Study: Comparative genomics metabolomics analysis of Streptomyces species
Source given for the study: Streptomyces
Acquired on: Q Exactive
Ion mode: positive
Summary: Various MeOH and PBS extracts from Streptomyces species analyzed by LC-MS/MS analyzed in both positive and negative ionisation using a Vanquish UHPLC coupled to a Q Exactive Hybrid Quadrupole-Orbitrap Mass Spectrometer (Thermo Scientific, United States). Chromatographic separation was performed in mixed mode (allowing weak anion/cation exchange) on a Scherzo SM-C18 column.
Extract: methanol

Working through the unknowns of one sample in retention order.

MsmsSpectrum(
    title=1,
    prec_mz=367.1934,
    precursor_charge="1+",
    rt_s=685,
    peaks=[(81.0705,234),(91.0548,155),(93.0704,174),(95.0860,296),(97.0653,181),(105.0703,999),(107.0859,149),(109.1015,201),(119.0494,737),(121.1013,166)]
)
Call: By mass alone: 121.1013 C9H13+, 109.1015 C8H13+, 107.0859 C8H11+, 105.0703 C8H9+, 97.0653 C6H9O+, 95.0860 C7H11+, 93.0704 C7H9+, 91.0548 C7H7+, 81.0705 C6H9+. Candidate ion formulas, none certain: C20H31O4S+ (85% of fragment height). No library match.

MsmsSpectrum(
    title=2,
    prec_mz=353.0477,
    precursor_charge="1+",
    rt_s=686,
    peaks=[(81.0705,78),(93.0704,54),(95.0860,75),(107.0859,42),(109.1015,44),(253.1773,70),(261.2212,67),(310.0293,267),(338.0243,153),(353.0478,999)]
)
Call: Ion formula probably C19H13O5S+.

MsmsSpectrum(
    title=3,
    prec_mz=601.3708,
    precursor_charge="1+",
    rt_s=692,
    peaks=[(81.0706,71,"C6H9+"),(93.0708,49,"C7H9+"),(95.0861,69,"C7H11+"),(107.0863,46,"C8H11+"),(232.0424,72),(233.0473,49),(361.1985,285,"C19H30NaO5+"),(401.3046,52,"C24H42NaO3+"),(419.2406,250,"C22H36NaO6+ loss of C11H18O2"),(601.3719,999,"C33H54NaO8+ (precursor)")]
)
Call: Likely formula C33H54O8 ([M+Na]+, ion C33H54NaO8+).

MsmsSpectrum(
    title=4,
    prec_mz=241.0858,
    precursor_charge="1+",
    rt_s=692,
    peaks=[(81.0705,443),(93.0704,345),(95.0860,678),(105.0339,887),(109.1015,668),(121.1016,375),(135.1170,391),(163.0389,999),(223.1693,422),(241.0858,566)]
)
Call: Likely formula C15H12O3 ([M+H]+, ion C15H13O3+).

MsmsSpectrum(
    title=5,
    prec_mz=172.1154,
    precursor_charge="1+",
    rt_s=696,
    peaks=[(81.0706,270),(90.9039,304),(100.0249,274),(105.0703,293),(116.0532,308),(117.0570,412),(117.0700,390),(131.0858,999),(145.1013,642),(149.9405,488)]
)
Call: Ion formula probably C9H18NS+. The call may need more than this one scan. Some main peaks are unassigned, so the spectrum may be mixed.

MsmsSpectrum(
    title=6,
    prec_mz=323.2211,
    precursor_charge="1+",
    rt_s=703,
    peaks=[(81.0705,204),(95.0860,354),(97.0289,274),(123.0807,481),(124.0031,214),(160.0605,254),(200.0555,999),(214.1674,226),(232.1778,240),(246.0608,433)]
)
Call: By mass alone: 123.0807 C8H11O+, 97.0289 C5H5O2+, 95.0860 C7H11+, 81.0705 C6H9+. No confident formula. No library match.

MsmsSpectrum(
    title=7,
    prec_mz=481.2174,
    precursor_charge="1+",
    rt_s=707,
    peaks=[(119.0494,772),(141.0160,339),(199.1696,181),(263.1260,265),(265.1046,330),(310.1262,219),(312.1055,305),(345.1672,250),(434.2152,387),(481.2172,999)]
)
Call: No confident formula. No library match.

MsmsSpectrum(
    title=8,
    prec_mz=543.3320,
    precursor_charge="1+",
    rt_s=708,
    peaks=[(83.0609,264),(95.0860,349,"C7H11+"),(99.0445,999,"C5H7O2+"),(105.0703,457,"C8H9+"),(107.0860,419,"C8H11+"),(109.0652,343,"C7H9O+"),(123.0808,310,"C8H11O+"),(133.1014,354,"C10H13+"),(161.0959,370,"C11H13O+"),(543.3382,292,"C32H47O7+ (precursor)")]
)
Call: Ion formula probably C32H47O7+. The call may need more than this one scan.

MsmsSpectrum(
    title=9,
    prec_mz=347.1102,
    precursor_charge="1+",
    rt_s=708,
    peaks=[(81.0705,72,"C6H9+"),(91.0547,40,"C7H7+"),(93.0704,76,"C7H9+"),(95.0860,80,"C7H11+"),(105.0704,67,"C8H9+"),(107.0860,69,"C8H11+"),(109.1014,64,"C8H13+"),(121.1015,44,"C9H13+"),(301.1038,123),(347.1101,999,"C16H20NaO7+ (precursor)")]
)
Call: Likely formula C16H20O7 ([M+Na]+, ion C16H20NaO7+).

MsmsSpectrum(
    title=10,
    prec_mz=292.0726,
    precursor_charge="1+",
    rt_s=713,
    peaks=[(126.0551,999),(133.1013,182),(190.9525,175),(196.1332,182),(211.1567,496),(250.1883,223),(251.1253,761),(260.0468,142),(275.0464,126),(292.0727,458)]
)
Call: Neutral losses: NH3 to 275.0464, CH4O to 260.0468. By mass alone: 133.1013 C10H13+, 126.0551 C6H8NO2+. No confident formula. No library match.

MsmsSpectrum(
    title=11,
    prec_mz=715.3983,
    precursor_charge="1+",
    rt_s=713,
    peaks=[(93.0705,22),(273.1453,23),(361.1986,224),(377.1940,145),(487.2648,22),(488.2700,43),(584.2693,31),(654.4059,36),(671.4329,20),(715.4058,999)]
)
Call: By mass alone: 93.0705 C7H9+. No confident formula. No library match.

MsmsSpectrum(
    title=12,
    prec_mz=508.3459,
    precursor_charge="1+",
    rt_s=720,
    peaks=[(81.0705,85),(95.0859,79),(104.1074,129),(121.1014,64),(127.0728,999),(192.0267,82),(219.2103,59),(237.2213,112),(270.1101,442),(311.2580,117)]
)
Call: By mass alone: 121.1014 C9H13+, 104.1074 C5H14NO+, 95.0859 C7H11+, 81.0705 C6H9+. No confident formula. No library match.

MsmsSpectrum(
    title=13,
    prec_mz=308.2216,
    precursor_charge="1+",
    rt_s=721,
    peaks=[(81.0705,178,"C6H9+"),(93.0704,103,"C7H9+"),(95.0860,167,"C7H11+"),(105.0703,133,"C8H9+"),(107.0860,114,"C8H11+"),(109.1015,122,"C8H13+ loss of C10H17NO3"),(119.0495,97,"C8H7O+ loss of C10H23NO2"),(123.0807,89,"C8H11O+ loss of C10H19NO2"),(193.1226,999,"C12H17O2+ loss of C6H13NO"),(291.2346,229)]
)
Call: Ion formula probably C18H30NO3+. This scan alone may not settle the call.

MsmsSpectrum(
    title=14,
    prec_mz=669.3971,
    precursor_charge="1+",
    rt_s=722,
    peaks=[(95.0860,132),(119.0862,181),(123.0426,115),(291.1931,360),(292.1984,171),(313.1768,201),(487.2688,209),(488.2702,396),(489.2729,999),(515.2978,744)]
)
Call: By mass alone: 119.0862 C9H11+, 95.0860 C7H11+. No confident formula. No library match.

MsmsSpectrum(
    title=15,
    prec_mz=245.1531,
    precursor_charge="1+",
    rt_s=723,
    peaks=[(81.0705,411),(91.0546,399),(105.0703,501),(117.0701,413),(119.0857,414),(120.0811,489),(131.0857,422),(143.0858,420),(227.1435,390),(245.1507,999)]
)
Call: Neutral losses: H2O to 227.1435. By mass alone: 143.0858 C11H11+, 131.0857 C10H11+, 119.0857 C9H11+, 117.0701 C9H9+, 105.0703 C8H9+, 91.0546 C7H7+, 81.0705 C6H9+. No confident formula. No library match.

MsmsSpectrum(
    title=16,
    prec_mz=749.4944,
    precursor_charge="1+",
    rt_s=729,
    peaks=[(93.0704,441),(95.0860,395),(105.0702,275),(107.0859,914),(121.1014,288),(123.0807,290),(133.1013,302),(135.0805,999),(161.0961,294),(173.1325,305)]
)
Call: By mass alone: 173.1325 C13H17+, 161.0961 C11H13O+, 135.0805 C9H11O+, 133.1013 C10H13+, 123.0807 C8H11O+, 121.1014 C9H13+, 107.0859 C8H11+, 105.0702 C8H9+, 95.0860 C7H11+, 93.0704 C7H9+. Candidate ion formulas, none certain: C41H69N2O10+ (100% of fragment height). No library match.

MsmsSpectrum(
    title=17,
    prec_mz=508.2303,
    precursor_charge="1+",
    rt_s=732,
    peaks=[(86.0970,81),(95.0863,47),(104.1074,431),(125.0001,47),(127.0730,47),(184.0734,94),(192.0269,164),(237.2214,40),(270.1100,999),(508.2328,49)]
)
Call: By mass alone: 104.1074 C5H14NO+, 86.0970 C5H12N+. Candidate ion formulas, none certain: C27H35NNaO7+ (86% of fragment height). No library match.

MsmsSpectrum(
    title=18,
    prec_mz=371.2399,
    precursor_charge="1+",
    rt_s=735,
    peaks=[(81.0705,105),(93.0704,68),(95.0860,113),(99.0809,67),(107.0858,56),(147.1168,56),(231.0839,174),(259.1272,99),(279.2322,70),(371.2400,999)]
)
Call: By mass alone: 147.1168 C11H15+, 107.0858 C8H11+, 99.0809 C6H11O+, 95.0860 C7H11+, 93.0704 C7H9+, 81.0705 C6H9+. Candidate ion formulas, none certain: C18H36NaO6+ (85% of fragment height). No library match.

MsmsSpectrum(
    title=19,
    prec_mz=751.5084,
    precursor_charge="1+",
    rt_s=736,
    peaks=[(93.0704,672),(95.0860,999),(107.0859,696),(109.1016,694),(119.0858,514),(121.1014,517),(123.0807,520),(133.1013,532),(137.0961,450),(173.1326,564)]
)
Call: By mass alone: 173.1326 C13H17+, 137.0961 C9H13O+, 133.1013 C10H13+, 123.0807 C8H11O+, 121.1014 C9H13+, 119.0858 C9H11+, 109.1016 C8H13+, 107.0859 C8H11+, 95.0860 C7H11+, 93.0704 C7H9+. Candidate ion formulas, none certain: C53H67O3+ (95% of fragment height). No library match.

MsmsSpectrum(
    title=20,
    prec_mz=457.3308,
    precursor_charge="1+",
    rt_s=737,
    peaks=[(79.0218,736),(81.0705,447,"C6H9+"),(95.0860,533,"C7H11+"),(99.0809,999,"C6H11O+"),(105.0702,446,"C8H9+"),(107.0860,516,"C8H11+"),(109.1015,521,"C8H13+"),(119.0860,466,"C9H11+"),(121.1014,490,"C9H13+"),(123.0808,571,"C8H11O+")]
)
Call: Likely formula C29H44O4 ([M+H]+, ion C29H45O4+).

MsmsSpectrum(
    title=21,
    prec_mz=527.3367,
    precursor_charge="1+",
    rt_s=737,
    peaks=[(83.0497,232,"C5H7O+"),(85.1017,250,"C6H13+"),(89.0602,999),(93.0704,255,"C7H9+"),(95.0860,303,"C7H11+"),(105.0702,204,"C8H9+"),(107.0860,291,"C8H11+"),(123.0807,254,"C8H11O+"),(133.0861,480),(133.1011,208,"C10H13+")]
)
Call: Ion formula probably C32H47O6+.

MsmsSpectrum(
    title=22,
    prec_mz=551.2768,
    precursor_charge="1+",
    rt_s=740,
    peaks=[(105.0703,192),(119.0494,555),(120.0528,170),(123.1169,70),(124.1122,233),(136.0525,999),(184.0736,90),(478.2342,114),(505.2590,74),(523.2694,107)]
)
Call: By mass alone: 124.1122 C8H14N+, 123.1169 C9H15+, 105.0703 C8H9+. No confident formula. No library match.

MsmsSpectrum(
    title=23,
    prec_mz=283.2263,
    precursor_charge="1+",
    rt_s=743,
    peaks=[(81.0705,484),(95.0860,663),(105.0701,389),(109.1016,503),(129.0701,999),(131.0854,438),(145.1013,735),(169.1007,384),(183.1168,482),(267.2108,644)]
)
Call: Candidate ion formulas, none certain: C17H31O3+ (71% of fragment height). If C17H31O3+: peaks explained: 145.1013 C11H13+, 131.0854 C10H11+, 129.0701 C10H9+, 109.1016 C8H13+, 105.0701 C8H9+, 95.0860 C7H11+, 81.0705 C6H9+. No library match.

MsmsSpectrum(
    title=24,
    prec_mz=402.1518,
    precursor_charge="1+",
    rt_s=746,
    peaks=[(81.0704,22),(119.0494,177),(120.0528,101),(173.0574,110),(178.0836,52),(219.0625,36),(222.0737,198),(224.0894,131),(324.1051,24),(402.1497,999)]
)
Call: Neutral losses: C6H6 to 324.1051. By mass alone: 81.0704 C6H9+. No confident formula. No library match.

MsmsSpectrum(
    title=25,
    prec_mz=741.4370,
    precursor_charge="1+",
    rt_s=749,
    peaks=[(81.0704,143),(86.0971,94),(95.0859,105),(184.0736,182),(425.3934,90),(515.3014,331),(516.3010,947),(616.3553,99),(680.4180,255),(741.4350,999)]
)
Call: By mass alone: 95.0859 C7H11+, 86.0971 C5H12N+, 81.0704 C6H9+. No confident formula. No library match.

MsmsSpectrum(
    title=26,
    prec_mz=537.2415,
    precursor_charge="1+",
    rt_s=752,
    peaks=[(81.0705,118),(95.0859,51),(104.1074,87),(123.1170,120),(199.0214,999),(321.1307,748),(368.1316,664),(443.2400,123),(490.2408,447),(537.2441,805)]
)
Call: By mass alone: 123.1170 C9H15+, 104.1074 C5H14NO+, 95.0859 C7H11+, 81.0705 C6H9+. Candidate ion formulas, none certain: C30H37N2O5S+ (93% of fragment height). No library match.

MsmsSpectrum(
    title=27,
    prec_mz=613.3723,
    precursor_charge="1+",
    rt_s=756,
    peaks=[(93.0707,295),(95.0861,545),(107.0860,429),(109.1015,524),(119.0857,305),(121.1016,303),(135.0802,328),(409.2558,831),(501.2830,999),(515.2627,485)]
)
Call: By mass alone: 121.1016 C9H13+, 119.0857 C9H11+, 109.1015 C8H13+, 107.0860 C8H11+, 95.0861 C7H11+. No confident formula. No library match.

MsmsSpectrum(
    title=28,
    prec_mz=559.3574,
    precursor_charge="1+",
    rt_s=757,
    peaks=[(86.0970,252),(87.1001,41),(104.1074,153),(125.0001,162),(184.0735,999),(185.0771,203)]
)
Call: Tentatively the lipid LPC 21:4 (C29H52NO7P, [M+H]+). What was isolated is the M+1 isotope of that ion.

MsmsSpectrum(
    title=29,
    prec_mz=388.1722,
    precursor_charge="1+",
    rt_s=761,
    peaks=[(105.0703,999,"C8H9+"),(106.0736,502),(248.0894,370,"C11H15NNaO4+ loss of C8H12O2"),(292.0787,102),(310.0898,599),(326.1724,536,"C17H26O6+•"),(342.1678,87,"C18H25NNaO4+ loss of CH2O2"),(347.1621,232),(370.1629,117,"C19H25NNaO5+ loss of H2O"),(388.1722,927,"C19H27NNaO6+ (precursor)")]
)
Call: Likely formula C19H27NO6 ([M+Na]+, ion C19H27NNaO6+). This scan alone may not settle the call.
Chance of each structure for C19H27NO6 [M+Na]+: Harzianic acid, CCCC=CC=CC(O)=C1C(=O)C(CC(O)(C(=O)O)C(C)C)N(C)C1=O, p=32%; not listed, p=68%

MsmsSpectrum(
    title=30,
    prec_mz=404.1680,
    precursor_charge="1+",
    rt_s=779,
    peaks=[(78.9676,715),(81.0703,509,"C6H9+"),(87.0446,999,"C4H7O2+"),(89.0603,441,"C4H9O2+"),(95.0860,708,"C7H11+"),(105.0702,624,"C8H9+"),(224.0891,442,"C9H15NNaO4+ loss of C10H12O3"),(365.2092,562),(388.1323,415),(388.2912,442)]
)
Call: Likely formula C19H27NO7 ([M+Na]+, ion C19H27NNaO7+). Another ion of the same compound would help confirm this.
